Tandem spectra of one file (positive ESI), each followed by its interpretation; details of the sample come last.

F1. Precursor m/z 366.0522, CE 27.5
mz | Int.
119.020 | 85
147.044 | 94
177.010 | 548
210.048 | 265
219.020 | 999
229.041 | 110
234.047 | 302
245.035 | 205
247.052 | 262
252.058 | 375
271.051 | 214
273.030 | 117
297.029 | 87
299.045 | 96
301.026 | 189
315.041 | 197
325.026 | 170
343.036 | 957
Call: Unassigned.

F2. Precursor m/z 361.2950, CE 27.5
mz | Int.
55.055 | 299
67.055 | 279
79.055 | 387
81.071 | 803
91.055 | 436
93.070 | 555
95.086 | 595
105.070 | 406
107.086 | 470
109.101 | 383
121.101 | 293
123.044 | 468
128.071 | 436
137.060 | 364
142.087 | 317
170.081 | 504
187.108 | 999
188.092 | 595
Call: Fragments with one fitting formula: 142.087 C7H12NO2+, 128.071 C6H10NO2+, 123.044 C7H7O2+, 121.101 C9H13+, 109.101 C8H13+, 107.086 C8H11+, 105.070 C8H9+, 95.086 C7H11+, 93.070 C7H9+, 91.055 C7H7+, 79.055 C6H7+.

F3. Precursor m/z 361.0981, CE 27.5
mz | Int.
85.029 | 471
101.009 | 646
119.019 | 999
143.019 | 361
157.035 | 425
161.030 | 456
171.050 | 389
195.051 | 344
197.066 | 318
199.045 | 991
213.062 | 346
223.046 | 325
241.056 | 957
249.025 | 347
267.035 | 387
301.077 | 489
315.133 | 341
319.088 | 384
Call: Neutral losses: C2H2O to 319.088, C2H4O2 to 301.077, C6H10O5 to 199.045.

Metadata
Study organism: Saraca dives
MS platform: Q Exactive
Project: Reference metabolome of Saraca dives, several tissues, redundant spectra removed
